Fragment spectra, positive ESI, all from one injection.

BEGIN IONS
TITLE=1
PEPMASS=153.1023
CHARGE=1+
80.0497 46 C5H6N+ loss of C3H7NO
82.0653 16 C5H8N+ loss of C3H5NO
84.0809 103 C5H10N+ loss of C3H3NO
86.0965 44 C5H12N+ loss of C3HNO
94.0652 29 C6H8N+ loss of C2H5NO
95.0492 20 C6H7O+ loss of C2H6N2
108.0808 40 C7H10N+ loss of CH3NO
111.0554 30 C5H7N2O+ loss of C3H6
112.0755 21 C6H10NO+ loss of C2H3N
125.1073 20 C7H13N2+ loss of CO
136.0757 39 C8H10NO+ loss of NH3
136.1121 149
138.0788 50 C7H10N2O+•
153.1023 999 C8H13N2O+ (precursor)
END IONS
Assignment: Ion C8H13N2O+, likely [M+H]+ of C8H12N2O; structure open. Estimated probability 0.94. Observed at 1.2 min.

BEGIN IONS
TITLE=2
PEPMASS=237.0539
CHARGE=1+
108.0443 7 C6H6NO+
118.0525 7
120.0808 117 C8H10N+
134.0713 51 C7H8N3+
158.0478 43
185.0582 48
201.0768 18 C10H9N4O+ loss of HCl
202.0849 125 C10H10N4O+•
220.0275 26 C10H7ClN3O+ loss of NH3
237.0538 999 C10H10ClN4O+ (precursor)
END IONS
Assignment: Ion C10H10ClN4O+, likely [M+H]+ of C10H9ClN4O; structure open. Estimated probability 0.89. Observed at 1.6 min.

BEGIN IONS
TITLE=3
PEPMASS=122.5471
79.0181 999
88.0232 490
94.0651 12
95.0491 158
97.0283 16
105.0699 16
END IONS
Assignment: Unknown. Observed at 1.6 min.

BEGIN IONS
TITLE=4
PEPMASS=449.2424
75.0265 84 C3H7S+
86.0601 30
86.0964 826 C5H12N+
102.0548 22
143.1177 68 C7H15N2O+
149.0266 53 C5H9O3S+
166.0531 999 C5H12NO3S+
171.1125 61 C8H15N2O2+
215.1387 56 C10H19N2O3+
272.1592 20
279.1367 215 C11H23N2O4S+
284.1960 46 C14H26N3O3+
336.1199 40
336.1621 80 C18H26NO3S+
END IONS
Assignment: Ion C19H37N4O6S+, likely [M+H]+ of C19H36N4O6S; structure open. Likely class: Polypeptides. Estimated probability 0.82. Observed at 1.8 min.
Candidates for C19H36N4O6S [M+H]+, with the chance of each: CC(C)CC(N)C(=O)NCC(=O)NC(CC(C)C)C(=O)NC(CCS(C)=O)C(=O)O (in silico) (8%); CCC(C)C(N)C(=O)NCC(=O)NC(CC(C)C)C(=O)NC(CCS(C)=O)C(=O)O (in silico) (3%); none of these (89%)

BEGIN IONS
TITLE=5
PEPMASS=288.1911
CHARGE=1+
84.0444 80 C4H6NO+
84.0807 122 C5H10N+
86.0598 85 C4H8NO+
86.0964 999 C5H12N+
120.0805 302 C8H10N+
121.0651 107 C8H9O+
129.1020 118 C6H13N2O+
132.1019 92 C6H14NO2+
150.0915 92 C9H12NO+
185.1645 466 C10H21N2O+
213.1603 123 C11H21N2O2+ loss of C2H5NO2
243.1125 91
270.0905 115
270.1611 88
END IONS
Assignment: Best ion formula, uncertain: C13H26N3O4+. A better scan would help confirm this. Estimated probability 0.69. Observed at 1.9 min.
Candidates for C13H25N3O4 [M+H]+, with the chance of each: Gly-Val-Ile, CCC(C)C(NC(=O)C(NC(=O)CN)C(C)C)C(=O)O (12%); CCC(C)C(NC(=O)C(CC(C)C)NC(N)=O)C(=O)O (5%); Gly-Ile-Val, CCC(C)C(NC(=O)CN)C(=O)NC(C(=O)O)C(C)C (3%); Val-Gly-Ile, CCC(C)C(NC(=O)CNC(=O)C(N)C(C)C)C(=O)O (3%); none of these (77%)

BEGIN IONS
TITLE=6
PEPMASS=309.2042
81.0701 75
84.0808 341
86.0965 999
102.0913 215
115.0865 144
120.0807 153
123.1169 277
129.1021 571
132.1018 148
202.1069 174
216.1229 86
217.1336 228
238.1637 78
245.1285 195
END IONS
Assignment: By mass alone: 123.1169 C9H15+, 120.0807 C8H10N+, 115.0865 C5H11N2O+, 102.0913 C5H12NO+, 86.0965 C5H12N+, 84.0808 C5H10N+, 81.0701 C6H9+. Observed at 2.4 min.

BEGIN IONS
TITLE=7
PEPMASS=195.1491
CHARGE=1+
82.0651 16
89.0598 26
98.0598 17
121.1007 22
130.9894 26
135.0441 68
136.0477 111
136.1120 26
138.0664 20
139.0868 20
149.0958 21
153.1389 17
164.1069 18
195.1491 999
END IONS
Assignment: Best ion formula, uncertain: C11H19N2O+. Observed at 2.7 min.

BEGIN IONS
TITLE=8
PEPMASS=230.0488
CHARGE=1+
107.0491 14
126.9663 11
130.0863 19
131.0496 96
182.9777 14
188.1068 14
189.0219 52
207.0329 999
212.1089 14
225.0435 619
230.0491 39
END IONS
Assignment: Reads as siloxane background ion. Estimated probability 0.95. Observed at 2.9 min.

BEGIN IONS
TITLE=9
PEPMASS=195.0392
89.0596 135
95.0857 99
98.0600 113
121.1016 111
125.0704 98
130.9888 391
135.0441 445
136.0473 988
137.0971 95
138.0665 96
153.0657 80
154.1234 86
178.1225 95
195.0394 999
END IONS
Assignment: By mass alone: 98.0600 C5H8NO+. Observed at 2.9 min.

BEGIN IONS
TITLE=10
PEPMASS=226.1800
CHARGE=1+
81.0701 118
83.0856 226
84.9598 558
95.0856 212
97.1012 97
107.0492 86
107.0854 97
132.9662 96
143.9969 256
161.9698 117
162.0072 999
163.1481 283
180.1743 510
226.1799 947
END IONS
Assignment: Best ion formula, uncertain: C13H24NO2+. Observed at 3.4 min.

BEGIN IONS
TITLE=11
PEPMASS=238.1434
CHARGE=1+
88.0868 15
107.9668 24
109.0640 21
136.1114 26
137.0959 16
178.1226 999 C11H16NO+ loss of C2H4O2
186.1546 19
238.1436 944 C13H20NO3+ (precursor)
END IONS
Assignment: Ion C13H20NO3+, likely [M+H]+ of C13H19NO3; structure open. Estimated probability 0.85. Observed at 3.8 min.

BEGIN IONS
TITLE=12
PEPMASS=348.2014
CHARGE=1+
113.0597 999 C6H9O2+
127.0211 22
156.0111 76
198.0216 21
331.1678 151
END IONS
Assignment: Tentatively Tetraethylene glycol dimethacrylate, C=C(C)C(=O)OCCOCCOCCOCCOC(=O)C(=C)C (C16H26O7, [M+NH4]+). Likely class: Carboxylic acids and derivatives. Estimated probability 0.51. Observed at 4.0 min.
Candidates for C16H26O7 [M+NH4]+, with the chance of each: Tetraethylene glycol dimethacrylate, C=C(C)C(=O)OCCOCCOCCOCCOC(=O)C(=C)C (51%); none of these (49%)

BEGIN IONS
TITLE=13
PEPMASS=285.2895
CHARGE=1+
80.9480 75
86.0965 140 C5H12N+
90.9768 24
95.0857 11
109.1011 14
148.9821 25
156.0107 12
183.1744 33
240.2323 999 C15H30NO+ loss of C2H7N
268.2624 44 C17H34NO+ loss of NH3
285.2898 815 C17H37N2O+ (precursor)
END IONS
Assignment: [M+H]+ of C17H36N2O; probably N-[3-(Dimethylamino)propyl]dodecanamide, CCCCCCCCCCCC(=O)NCCCN(C)C or a near isomer. Likely class: Fatty Acyls. Estimated probability 0.87. Observed at 4.0 min.
Candidates for C17H36N2O [M+H]+, with the chance of each: N-[3-(Dimethylamino)propyl]dodecanamide, CCCCCCCCCCCC(=O)NCCCN(C)C (87%); none of these (13%)

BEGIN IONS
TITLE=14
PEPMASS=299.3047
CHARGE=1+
83.0492 69 C5H7O+
85.0286 62
95.0853 46 C7H11+
107.0855 156 C8H11+
109.1013 36
111.0439 91
129.0547 148
135.0804 294
147.0652 37
211.2055 50 C14H27O+ loss of C4H12N2
228.2321 37
281.2664 91
282.2788 999 C18H36NO+ loss of NH3
299.3052 725 C18H39N2O+ (precursor)
END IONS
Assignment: Tentatively N-(4-aminobutyl)tetradecanamide, CCCCCCCCCCCCCC(=O)NCCCCN or a related isomer (C18H38N2O, [M+H]+). Estimated probability 0.70. Observed at 4.4 min.
Candidates for C18H38N2O [M+H]+, with the chance of each: N-(4-aminobutyl)tetradecanamide, CCCCCCCCCCCCCC(=O)NCCCCN (29%); none of these (71%)

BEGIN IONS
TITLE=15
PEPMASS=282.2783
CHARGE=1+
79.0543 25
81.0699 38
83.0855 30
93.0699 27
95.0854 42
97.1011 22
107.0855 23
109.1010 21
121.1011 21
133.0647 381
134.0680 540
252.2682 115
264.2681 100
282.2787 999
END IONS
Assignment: Best ion formula, uncertain: C18H36NO+. Observed at 4.7 min.

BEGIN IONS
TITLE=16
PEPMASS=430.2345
80.9479 15
90.9766 57
102.8531 13
119.0854 246 C9H11+
120.9865 12
133.0646 154 C9H9O+
135.0802 87 C9H11O+
138.1655 13
158.9641 30
226.9501 17
234.9430 15
235.1862 14
372.1655 117
430.2349 999 C26H33NNaO3+ (precursor)
END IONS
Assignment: Ion C26H33NNaO3+, likely [M+Na]+ of C26H33NO3; structure open. Another ion of the same compound would help confirm this. Estimated probability 0.82. Observed at 4.9 min.

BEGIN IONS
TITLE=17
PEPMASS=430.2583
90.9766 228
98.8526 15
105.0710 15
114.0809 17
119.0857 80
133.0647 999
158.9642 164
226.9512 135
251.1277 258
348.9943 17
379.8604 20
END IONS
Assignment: Tentative formulas, best first: C25H36NO5+ (49% of fragment height). If C25H36NO5+: fragments: 251.1277 C14H19O4+, 133.0647 C9H9O+, 119.0857 C9H11+. Observed at 5.1 min.

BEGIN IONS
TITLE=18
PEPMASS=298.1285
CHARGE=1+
88.0216 347 C3H6NS+
116.0528 999 C5H10NS+
148.0248 78 C5H10NS2+
225.0400 12
298.1288 103 C15H24NOS2+ (precursor)
END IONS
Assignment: Best ion formula, uncertain: C15H24NOS2+. Estimated probability 0.51. Observed at 5.1 min.

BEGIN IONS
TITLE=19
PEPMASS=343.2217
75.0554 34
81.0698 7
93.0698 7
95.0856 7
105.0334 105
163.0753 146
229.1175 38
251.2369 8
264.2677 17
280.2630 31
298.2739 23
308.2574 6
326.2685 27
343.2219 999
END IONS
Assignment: Tentative formulas, best first: C17H31N2O5+ (62% of fragment height). By mass alone: 75.0554 C2H7N2O+. Observed at 5.3 min.

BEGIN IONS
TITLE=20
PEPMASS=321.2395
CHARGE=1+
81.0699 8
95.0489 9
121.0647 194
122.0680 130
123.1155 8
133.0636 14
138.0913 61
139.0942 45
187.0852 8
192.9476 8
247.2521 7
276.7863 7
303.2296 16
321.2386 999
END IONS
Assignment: Ion C18H34NaO3+, likely [M+Na]+ of C18H34O3; structure open. Observed at 5.3 min.

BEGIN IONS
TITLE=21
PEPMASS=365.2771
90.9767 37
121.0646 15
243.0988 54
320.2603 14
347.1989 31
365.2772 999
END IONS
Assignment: Ion formula C19H38N2NaO3+; adduct and structure open. Another ion of the same compound would help confirm this. Observed at 5.3 min.

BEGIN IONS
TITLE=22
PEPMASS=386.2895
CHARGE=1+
81.0701 22
84.0445 168 C4H6NO+
95.0857 30
101.0599 30
102.0551 111 C4H8NO2+
107.0855 49 C8H11+
119.0855 756 C9H11+
130.0500 386 C5H8NO3+
135.0805 107 C9H11O+
148.0604 443 C5H10NO4+
235.1326 21
324.2604 20
345.2377 999
369.2050 52
END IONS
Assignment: Tentatively N-Palmitoyl glutamic acid, CCCCCCCCCCCCCCCC(=O)NC(CCC(=O)O)C(=O)O or a related isomer (C21H39NO5, [M+H]+). Likely class: Carboxylic acids and derivatives. Estimated probability 0.66. Observed at 5.6 min.
Candidates for C21H39NO5 [M+H]+, with the chance of each: N-Palmitoyl glutamic acid, CCCCCCCCCCCCCCCC(=O)NC(CCC(=O)O)C(=O)O (66%); none of these (34%)

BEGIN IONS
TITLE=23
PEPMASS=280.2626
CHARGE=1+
81.0700 361 C6H9+
83.0856 430 C6H11+
95.0854 807 C7H11+
97.1011 455 C7H13+
109.1013 531 C8H13+
121.1009 320 C9H13+
123.1166 297 C9H15+
133.1011 302 C10H13+
161.1327 239
165.1637 238 C12H21+
175.1476 237
245.2263 745 C18H29+ loss of H2O + NH3
263.2365 853 C18H31O+ loss of NH3
280.2629 999 C18H34NO+ (precursor)
END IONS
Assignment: Tentatively the lipid FA 18:2 amide (C18H33NO, [M+H]+). Estimated probability 0.69. Observed at 5.9 min.

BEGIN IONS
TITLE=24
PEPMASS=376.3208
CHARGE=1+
81.0700 11
85.1012 16
91.0542 10
93.0699 24
95.0855 15
103.0542 11
109.1011 10
121.0648 999 C8H9O+
138.0913 324 C8H12NO+
335.1666 32
376.3210 247 C24H42NO2+ (precursor)
END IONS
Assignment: [M+H]+ of C24H41NO2; probably N-[2-(4-hydroxyphenyl)ethyl]hexadecanamide, CCCCCCCCCCCCCCCC(=O)NCCc1ccc(O)cc1 or a near isomer. Likely class: Phenols. Estimated probability 0.85. Observed at 6.4 min.
Candidates for C24H41NO2 [M+H]+, with the chance of each: N-[2-(4-hydroxyphenyl)ethyl]hexadecanamide, CCCCCCCCCCCCCCCC(=O)NCCc1ccc(O)cc1 (49%); none of these (51%)

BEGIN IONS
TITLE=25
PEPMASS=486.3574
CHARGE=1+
79.0544 336 C6H7+
91.0543 625 C7H7+
93.0699 393 C7H9+
105.0699 435 C8H9+
117.0698 999 C9H9+
119.0856 442 C9H11+
131.0855 383 C10H11+
133.1012 351 C10H13+
135.0805 265 C9H11O+
145.1012 266 C11H13+
147.0804 322 C10H11O+
161.0962 672 C11H13O+
163.1118 525 C11H15O+
187.1118 286 C13H15O+
END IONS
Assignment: Best ion formula, uncertain: C30H48NO4+. Estimated probability 0.74. Observed at 6.8 min.

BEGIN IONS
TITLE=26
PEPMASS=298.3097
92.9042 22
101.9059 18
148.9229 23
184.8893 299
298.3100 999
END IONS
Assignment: Ion formula C19H40NO+; adduct and structure open. Observed at 7.0 min.

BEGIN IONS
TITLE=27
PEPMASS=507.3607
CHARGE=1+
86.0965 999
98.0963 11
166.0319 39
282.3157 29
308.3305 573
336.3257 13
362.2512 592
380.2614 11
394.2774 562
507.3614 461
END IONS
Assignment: Tentative formulas, best first: C29H51N2O3S+ (100% of fragment height). Top candidate: [M+H]+ of C29H50N2O3S. If C29H51N2O3S+: main product ions: 394.2774 C23H40NO2S+, 362.2512 C22H36NOS+, 308.3305 C21H42N+, 86.0965 C5H12N+. Observed at 7.9 min.

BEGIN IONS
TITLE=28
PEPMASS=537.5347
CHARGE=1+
85.1013 11
89.1075 14
95.0856 18
109.1011 14
211.2056 47 C14H27O+
281.2947 104 C18H37N2+
282.2787 999 C18H36NO+
296.2940 19
299.3048 468 C18H39N2O+
309.3266 35
310.3095 570 C20H40NO+
327.2979 15
327.3366 427 C20H43N2O+
537.5355 555 C34H69N2O2+ (precursor)
END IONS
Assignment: Tentatively N-[2-(hexadecanoylamino)ethyl]hexadecanamide, CCCCCCCCCCCCCCCC(=O)NCCNC(=O)CCCCCCCCCCCCCCC or a related isomer (C34H68N2O2, [M+H]+). Likely class: Fatty Acyls. Estimated probability 0.54. Observed at 8.3 min.
Candidates for C34H68N2O2 [M+H]+, with the chance of each: N-[2-(hexadecanoylamino)ethyl]hexadecanamide, CCCCCCCCCCCCCCCC(=O)NCCNC(=O)CCCCCCCCCCCCCCC (54%); CCCCCCCCCCCCCCCCCC(=O)NCCNC(=O)CCCCCCCCCCCCC (in silico) (4%); none of these (42%)

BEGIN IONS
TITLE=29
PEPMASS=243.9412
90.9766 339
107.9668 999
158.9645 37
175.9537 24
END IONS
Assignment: Reads as inorganic or metal-containing ion. Estimated probability 0.80. Observed at 8.4 min.

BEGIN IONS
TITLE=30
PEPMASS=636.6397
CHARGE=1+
95.0854 16
239.2365 11
282.2790 46 C18H36NO+
299.3065 35
309.3268 14
310.3098 533 C20H40NO+
327.2971 15
327.3366 445 C20H43N2O+
335.3411 15
336.3259 533 C22H42NO+
353.3525 415 C22H45N2O+
364.3589 29
381.3800 33
591.5818 999 C38H75N2O2+ loss of C2H7N
END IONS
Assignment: Best ion formula, uncertain: C40H82N3O2+. Estimated probability 0.61. Observed at 9.2 min.

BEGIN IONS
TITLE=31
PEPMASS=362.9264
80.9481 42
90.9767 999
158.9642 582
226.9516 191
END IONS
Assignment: Reads as inorganic or metal-containing ion. Estimated probability 0.80. Observed at 9.8 min.

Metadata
Organism or sample type: Homo sapiens
Acquired on: Q Exactive
Preparation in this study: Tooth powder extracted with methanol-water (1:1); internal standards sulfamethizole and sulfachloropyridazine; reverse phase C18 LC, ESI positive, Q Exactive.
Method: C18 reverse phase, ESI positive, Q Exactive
Material: tooth powder
Clinical group: no disease reported
Extract: methanol-water (1:1)
Title: phase2 1000 teeth
Keywords: Teeth, Stains
